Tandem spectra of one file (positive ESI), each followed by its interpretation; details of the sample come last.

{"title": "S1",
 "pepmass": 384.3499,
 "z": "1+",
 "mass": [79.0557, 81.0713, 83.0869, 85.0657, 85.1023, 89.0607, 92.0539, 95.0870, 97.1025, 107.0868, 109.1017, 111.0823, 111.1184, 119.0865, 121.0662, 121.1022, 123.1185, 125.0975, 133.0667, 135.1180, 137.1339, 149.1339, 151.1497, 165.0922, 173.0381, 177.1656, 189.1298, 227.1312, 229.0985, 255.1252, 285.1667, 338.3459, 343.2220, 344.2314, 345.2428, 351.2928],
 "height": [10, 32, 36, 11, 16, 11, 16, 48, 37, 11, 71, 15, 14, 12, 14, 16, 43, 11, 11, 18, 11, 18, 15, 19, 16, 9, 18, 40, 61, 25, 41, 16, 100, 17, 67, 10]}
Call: Mass differences fit CH2O2 to 338.3459. Small ions: 165.0922 C10H13O2+, 135.1180 C10H15+, 121.1022 C9H13+, 119.0865 C9H11+, 109.1017 C8H13+, 89.0607 C4H9O2+, 85.1023 C6H13+, 85.0657 C5H9O+. No formula scored well. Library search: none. RT 5.5 min.

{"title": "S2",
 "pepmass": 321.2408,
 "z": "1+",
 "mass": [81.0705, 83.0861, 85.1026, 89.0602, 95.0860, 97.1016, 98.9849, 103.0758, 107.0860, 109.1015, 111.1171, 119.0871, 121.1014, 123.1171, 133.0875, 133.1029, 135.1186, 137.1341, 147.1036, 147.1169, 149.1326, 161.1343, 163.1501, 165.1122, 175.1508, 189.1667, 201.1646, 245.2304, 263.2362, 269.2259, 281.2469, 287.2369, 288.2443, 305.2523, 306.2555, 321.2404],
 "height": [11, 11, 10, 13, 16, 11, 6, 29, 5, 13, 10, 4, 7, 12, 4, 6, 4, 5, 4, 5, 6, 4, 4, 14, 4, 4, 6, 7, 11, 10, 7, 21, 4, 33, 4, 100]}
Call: Ion C18H34NaO3+, likely [M+Na]+ of C18H34O3; structure open. (p = 0.74). RT 5.6 min.
Chance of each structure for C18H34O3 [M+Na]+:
FA 18:1+1O, CCCCCCCCC1OC1CCCCCCCC(=O)O 0.10
something else 0.90
Peak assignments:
m/z 81.0705 C6H9+
m/z 83.0861 C6H11+
m/z 95.0860 C7H11+
m/z 97.1016 C7H13+
m/z 103.0758 C5H11O2+
m/z 107.0860 C8H11+
m/z 109.1015 C8H13+
m/z 111.1171 C8H15+
m/z 121.1014 C9H13+
m/z 147.1169 C11H15+
m/z 149.1326 C11H17+
m/z 201.1646 C15H21+
m/z 263.2362 C16H32NaO+ loss of C2H2O2
m/z 321.2404 C18H34NaO3+ (precursor)

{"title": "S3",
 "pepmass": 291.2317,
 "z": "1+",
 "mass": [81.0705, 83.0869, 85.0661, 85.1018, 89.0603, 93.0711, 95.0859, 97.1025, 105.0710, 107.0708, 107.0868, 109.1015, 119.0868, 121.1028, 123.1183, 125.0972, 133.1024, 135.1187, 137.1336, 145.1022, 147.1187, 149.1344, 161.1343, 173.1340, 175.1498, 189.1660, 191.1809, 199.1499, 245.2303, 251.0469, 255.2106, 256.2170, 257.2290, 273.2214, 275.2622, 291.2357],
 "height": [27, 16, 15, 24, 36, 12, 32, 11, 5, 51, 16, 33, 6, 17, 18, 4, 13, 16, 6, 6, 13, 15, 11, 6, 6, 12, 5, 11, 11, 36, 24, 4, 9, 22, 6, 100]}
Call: Mass differences fit H2O to 273.2214, 2 H2O to 255.2106. Small ions: 145.1022 C11H13+, 137.1336 C10H17+, 133.1024 C10H13+, 125.0972 C8H13O+, 109.1015 C8H13+, 105.0710 C8H9+, 95.0859 C7H11+, 89.0603 C4H9O2+, 85.1018 C6H13+, 81.0705 C6H9+. No formula scored well. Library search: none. RT 5.6 min.

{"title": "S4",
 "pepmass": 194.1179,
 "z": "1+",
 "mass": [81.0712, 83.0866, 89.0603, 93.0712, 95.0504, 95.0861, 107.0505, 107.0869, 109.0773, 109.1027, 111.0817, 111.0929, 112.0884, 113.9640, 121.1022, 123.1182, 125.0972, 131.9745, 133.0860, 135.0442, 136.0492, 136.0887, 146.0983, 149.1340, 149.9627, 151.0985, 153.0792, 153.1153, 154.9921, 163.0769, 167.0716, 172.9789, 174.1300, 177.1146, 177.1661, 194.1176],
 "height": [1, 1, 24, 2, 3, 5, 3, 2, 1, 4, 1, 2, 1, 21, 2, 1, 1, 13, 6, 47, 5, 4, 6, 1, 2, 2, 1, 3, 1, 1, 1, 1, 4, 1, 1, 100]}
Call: Ion formula C11H16NO2+; adduct and structure open. This scan alone may not settle the call. (p = 0.98). RT 5.6 min.
Peak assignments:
m/z 95.0504 C6H7O+ loss of C5H9NO
m/z 95.0861 C7H11+ loss of C4H5NO2
m/z 135.0442 C8H7O2+ loss of C3H9N
m/z 194.1176 C11H16NO2+ (precursor)

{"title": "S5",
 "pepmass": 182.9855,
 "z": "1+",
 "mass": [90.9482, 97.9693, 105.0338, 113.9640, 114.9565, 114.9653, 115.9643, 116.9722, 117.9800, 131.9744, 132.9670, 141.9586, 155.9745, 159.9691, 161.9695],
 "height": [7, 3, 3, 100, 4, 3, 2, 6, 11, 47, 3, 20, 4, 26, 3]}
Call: Reads as inorganic or metal-containing ion. (p = 0.80). RT 5.7 min.

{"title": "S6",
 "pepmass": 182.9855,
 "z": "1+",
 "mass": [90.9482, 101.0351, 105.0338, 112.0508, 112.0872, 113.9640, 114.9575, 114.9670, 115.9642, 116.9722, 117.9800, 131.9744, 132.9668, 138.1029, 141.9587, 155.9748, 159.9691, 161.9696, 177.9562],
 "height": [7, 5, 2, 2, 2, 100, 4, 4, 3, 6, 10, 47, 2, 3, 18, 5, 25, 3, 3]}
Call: Reads as inorganic or metal-containing ion. (p = 0.80). RT 5.8 min.

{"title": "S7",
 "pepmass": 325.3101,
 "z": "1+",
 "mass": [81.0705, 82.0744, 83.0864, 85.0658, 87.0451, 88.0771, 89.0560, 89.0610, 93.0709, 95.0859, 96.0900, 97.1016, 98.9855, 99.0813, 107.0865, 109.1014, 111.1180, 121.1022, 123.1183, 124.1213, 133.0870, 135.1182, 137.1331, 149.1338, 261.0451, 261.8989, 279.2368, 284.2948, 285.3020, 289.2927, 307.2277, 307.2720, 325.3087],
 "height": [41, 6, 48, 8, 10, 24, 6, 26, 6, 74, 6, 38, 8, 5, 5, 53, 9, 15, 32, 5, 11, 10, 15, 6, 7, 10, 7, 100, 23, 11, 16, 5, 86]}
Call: Small ions: 137.1331 C10H17+, 121.1022 C9H13+, 111.1180 C8H15+, 109.1014 C8H13+, 107.0865 C8H11+, 99.0813 C6H11O+, 97.1016 C7H13+, 95.0859 C7H11+, 93.0709 C7H9+, 87.0451 C4H7O2+, 85.0658 C5H9O+, 83.0864 C6H11+, 81.0705 C6H9+. No formula scored well. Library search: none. RT 5.9 min.

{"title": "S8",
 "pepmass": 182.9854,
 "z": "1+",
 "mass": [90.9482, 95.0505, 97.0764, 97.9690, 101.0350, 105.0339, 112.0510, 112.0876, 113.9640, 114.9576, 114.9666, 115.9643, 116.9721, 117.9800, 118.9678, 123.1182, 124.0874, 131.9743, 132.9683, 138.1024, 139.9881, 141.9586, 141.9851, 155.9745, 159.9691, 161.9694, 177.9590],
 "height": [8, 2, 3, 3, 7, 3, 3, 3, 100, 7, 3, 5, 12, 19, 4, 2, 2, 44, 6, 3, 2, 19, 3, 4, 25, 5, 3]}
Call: Reads as inorganic or metal-containing ion. (p = 0.80). RT 5.9 min.

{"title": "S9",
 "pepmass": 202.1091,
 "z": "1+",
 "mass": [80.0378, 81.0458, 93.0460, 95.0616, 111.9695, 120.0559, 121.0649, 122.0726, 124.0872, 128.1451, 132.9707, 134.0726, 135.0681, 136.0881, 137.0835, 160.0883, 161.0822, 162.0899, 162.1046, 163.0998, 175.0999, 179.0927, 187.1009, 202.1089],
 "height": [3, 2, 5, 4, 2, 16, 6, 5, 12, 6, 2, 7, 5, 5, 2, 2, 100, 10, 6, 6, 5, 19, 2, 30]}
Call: Best ion formula, uncertain: C10H12N5+. This scan alone may not settle the call. (p = 0.77). RT 5.9 min.
Peak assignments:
m/z 93.0460 C5H5N2+
m/z 95.0616 C5H7N2+
m/z 120.0559 C6H6N3+ loss of C4H6N2
m/z 122.0726 C6H8N3+ loss of C4H4N2
m/z 124.0872 C6H10N3+ loss of C4H2N2
m/z 134.0726 C7H8N3+ loss of C3H4N2
m/z 136.0881 C7H10N3+ loss of C3H2N2
m/z 161.0822 C8H9N4+ loss of C2H3N
m/z 202.1089 C10H12N5+ (precursor)

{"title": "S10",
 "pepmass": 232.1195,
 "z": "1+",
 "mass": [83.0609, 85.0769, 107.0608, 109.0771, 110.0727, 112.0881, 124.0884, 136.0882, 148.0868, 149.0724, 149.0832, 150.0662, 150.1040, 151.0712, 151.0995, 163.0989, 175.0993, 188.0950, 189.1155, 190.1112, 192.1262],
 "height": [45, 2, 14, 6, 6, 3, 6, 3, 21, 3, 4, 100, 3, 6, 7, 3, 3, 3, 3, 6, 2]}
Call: Best ion formula, uncertain: C11H14N5O+. The call may need more than this one scan. (p = 0.70). RT 6.0 min.
Peak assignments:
m/z 83.0609 C4H7N2+
m/z 107.0608 C6H7N2+
m/z 109.0771 C6H9N2+
m/z 148.0868 C8H10N3+ loss of C3H4N2O
m/z 150.0662 C7H8N3O+ loss of C4H6N2

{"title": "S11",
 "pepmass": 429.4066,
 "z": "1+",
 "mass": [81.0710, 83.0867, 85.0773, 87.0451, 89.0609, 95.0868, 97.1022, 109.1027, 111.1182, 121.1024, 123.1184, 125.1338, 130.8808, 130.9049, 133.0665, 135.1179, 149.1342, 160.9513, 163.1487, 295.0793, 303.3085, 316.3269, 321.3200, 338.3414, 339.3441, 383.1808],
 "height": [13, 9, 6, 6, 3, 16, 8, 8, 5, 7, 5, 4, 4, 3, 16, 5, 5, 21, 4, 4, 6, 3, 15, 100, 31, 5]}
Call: Small ions: 135.1179 C10H15+, 121.1024 C9H13+, 97.1022 C7H13+, 87.0451 C4H7O2+, 83.0867 C6H11+, 81.0710 C6H9+. No formula scored well. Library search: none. RT 6.0 min.

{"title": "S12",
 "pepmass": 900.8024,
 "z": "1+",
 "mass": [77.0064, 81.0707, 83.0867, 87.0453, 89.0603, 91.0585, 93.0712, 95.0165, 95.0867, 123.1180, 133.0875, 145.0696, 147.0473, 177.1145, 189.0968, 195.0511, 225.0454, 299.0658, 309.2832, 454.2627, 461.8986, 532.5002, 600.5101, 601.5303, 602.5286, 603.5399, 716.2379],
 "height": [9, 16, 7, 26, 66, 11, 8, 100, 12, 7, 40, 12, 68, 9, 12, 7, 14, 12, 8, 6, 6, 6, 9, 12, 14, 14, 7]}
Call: Best ion formula, uncertain: C57H106NO6+. Some main peaks are unassigned, so the spectrum may be mixed. RT 6.0 min.

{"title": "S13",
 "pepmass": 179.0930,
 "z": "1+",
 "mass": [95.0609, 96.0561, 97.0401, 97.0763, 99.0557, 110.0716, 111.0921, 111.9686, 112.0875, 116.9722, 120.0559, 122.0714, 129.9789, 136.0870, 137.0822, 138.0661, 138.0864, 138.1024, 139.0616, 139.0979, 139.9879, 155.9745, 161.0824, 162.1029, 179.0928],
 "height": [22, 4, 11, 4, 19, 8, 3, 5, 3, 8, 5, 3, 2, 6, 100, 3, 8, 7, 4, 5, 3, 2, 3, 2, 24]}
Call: Ion C8H11N4O+, likely [M+H]+ of C8H10N4O; structure open. (p = 0.83). RT 6.0 min.
Peak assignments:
m/z 95.0609 C5H7N2+ loss of C3H4N2O
m/z 97.0401 C4H5N2O+ loss of C4H6N2
m/z 99.0557 C4H7N2O+ loss of C4H4N2
m/z 110.0716 C5H8N3+ loss of C3H3NO
m/z 120.0559 C6H6N3+ loss of C2H5NO
m/z 136.0870 C7H10N3+ loss of HNCO
m/z 137.0822 C6H9N4+ loss of C2H2O
m/z 179.0928 C8H11N4O+ (precursor)

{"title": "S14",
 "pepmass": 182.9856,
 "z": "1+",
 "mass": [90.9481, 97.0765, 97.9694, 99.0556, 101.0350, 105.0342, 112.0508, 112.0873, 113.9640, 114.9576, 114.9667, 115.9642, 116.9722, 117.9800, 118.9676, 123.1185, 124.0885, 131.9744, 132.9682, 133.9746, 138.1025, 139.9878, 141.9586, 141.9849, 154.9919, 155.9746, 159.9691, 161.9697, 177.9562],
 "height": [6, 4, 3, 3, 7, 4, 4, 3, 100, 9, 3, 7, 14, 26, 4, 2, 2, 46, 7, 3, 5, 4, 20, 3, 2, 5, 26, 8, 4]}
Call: Reads as inorganic or metal-containing ion. (p = 0.80). RT 6.0 min.

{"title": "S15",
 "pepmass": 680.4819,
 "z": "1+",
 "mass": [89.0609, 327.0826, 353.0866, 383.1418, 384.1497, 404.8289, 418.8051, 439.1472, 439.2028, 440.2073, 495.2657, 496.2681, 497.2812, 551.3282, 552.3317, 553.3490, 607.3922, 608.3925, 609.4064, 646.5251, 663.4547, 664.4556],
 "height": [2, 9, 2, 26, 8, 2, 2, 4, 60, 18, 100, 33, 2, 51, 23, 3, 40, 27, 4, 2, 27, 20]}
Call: Likely Tris(2,4-di-tert-butylphenyl)phosphate, CC(C)(C)c1ccc(OP(=O)(Oc2ccc(C(C)(C)C)cc2C(C)(C)C)Oc2ccc(C(C)(C)C)cc2C(C)(C)C)c(C(C)(C)C)c1 (C42H63O4P, [M+NH4]+). Likely class: Organic phosphoric acids and derivatives. (p = 0.85). RT 6.0 min.
Chance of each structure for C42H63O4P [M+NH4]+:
Tris(2,4-di-tert-butylphenyl)phosphate, CC(C)(C)c1ccc(OP(=O)(Oc2ccc(C(C)(C)C)cc2C(C)(C)C)Oc2ccc(C(C)(C)C)cc2C(C)(C)C)c(C(C)(C)C)c1 0.85
something else 0.15
Peak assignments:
m/z 383.1418 C22H24O4P+
m/z 439.2028 C26H32O4P+
m/z 495.2657 C30H40O4P+
m/z 551.3282 C34H48O4P+
m/z 607.3922 C38H56O4P+ loss of C4H11N
m/z 663.4547 C42H64O4P+ loss of NH3

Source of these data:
Listed for the study as a whole: Homo sapiens, environmental samples
Acquired on: Orbitrap (Q-Exactive)
Preparation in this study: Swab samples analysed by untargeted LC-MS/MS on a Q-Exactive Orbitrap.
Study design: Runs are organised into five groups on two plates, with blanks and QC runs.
Material: swab
